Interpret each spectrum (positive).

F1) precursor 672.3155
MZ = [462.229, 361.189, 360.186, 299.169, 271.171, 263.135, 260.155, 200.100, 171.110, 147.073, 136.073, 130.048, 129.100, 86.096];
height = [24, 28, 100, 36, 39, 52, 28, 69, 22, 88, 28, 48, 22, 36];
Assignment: Low-mass fragments fit 86.096 C5H12N+. Elutes at 3.6 min.

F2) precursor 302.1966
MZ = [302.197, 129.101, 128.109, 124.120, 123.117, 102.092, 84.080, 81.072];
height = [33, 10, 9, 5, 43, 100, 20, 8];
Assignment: Best ion formula, uncertain: C15H28NO5+. A better scan would help confirm this. Elutes at 0.7 min.

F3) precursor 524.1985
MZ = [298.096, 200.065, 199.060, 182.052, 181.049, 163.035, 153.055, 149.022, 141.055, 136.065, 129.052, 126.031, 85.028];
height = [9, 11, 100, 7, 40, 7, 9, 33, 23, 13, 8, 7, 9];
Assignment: C21H34NO14+; most likely C21H30O14 as [M+NH4]+. No structure assigned. Elutes at 1.0 min.
Fragment ions: 85.028: C4H5O2+ | 141.055: C7H9O3+ | 149.022: C8H5O3+ | 153.055: C8H9O3+ | 181.049: C9H9O4+ | 199.060: C9H11O5+

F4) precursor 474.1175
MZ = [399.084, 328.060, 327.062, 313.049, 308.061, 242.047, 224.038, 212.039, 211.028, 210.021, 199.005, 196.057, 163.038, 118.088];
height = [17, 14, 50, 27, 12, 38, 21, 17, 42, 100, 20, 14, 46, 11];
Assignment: Best ion formula, uncertain: C18H24N3O10S+. Elutes at 2.2 min.
Fragment ions: 163.038: C9H7O3+ | 196.057: C4H10N3O6+ | 199.005: C8H7O4S+ | 210.021: C9H8NO3S+ | 212.039: C5H10NO8+ | 242.047: C10H12NO4S+ | 308.061: C10H14NO10+ loss of C8H10N2S | 313.049: C12H13N2O6S+ loss of C6H11NO4 | 327.062: C16H11N2O6+ loss of C2H13NO4S | 328.060: C12H14N3O6S+ loss of C6H10O4 | 399.084: C16H19N2O8S+ loss of C2H5NO2

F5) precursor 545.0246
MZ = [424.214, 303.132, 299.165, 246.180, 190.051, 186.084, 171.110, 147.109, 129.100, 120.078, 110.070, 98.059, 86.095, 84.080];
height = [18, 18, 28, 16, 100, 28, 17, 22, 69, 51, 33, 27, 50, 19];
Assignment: Low-mass fragments fit 84.080 C5H10N+. Elutes at 3.6 min.

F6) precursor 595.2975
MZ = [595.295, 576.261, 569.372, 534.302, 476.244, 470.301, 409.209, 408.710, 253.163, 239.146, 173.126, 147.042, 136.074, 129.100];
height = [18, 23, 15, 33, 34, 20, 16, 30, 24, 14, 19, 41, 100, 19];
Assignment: Not annotated. Elutes at 3.0 min.

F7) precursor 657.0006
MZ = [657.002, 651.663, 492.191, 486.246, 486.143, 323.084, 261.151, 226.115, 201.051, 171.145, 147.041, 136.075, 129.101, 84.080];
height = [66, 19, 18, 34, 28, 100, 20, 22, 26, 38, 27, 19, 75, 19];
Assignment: Low-mass fragments fit 84.080 C5H10N+. Elutes at 3.4 min.

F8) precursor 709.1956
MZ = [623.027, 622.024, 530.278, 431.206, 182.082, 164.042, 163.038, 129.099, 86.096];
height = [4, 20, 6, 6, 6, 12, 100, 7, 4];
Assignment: Best ion formula, uncertain: C32H37O18+. Elutes at 2.2 min.
Fragment ions: 163.038: C9H7O3+ | 431.206: C24H31O7+

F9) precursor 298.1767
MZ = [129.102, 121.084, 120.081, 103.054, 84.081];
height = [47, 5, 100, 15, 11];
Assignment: Best ion formula, uncertain: C14H24N3O4+. This ion alone may not settle the call. Elutes at 0.6 min.
Fragment ions: 84.081: C5H10N+ | 103.054: C8H7+ loss of C6H17N3O4 | 120.081: C8H10N+ loss of C6H14N2O4

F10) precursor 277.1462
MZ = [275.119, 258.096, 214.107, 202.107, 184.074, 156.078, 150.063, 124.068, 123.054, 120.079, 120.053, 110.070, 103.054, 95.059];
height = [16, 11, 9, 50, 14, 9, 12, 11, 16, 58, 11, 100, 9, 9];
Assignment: Low-mass fragments fit 103.054 C8H7+. Elutes at 2.7 min.

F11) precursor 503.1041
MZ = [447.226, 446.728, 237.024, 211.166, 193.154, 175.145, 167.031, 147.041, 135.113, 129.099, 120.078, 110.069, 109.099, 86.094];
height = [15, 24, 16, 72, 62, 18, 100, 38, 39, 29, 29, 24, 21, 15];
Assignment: No confident match or formula. Elutes at 3.5 min.

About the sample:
Source: Solanum tuberosum
Acquired on: maXis
Preparation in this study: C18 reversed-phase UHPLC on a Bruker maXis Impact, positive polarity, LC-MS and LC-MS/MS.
This injection: method: C18 RP-UHPLC, positive mode, maXis Impact
Title: Food potato 2018
Accession: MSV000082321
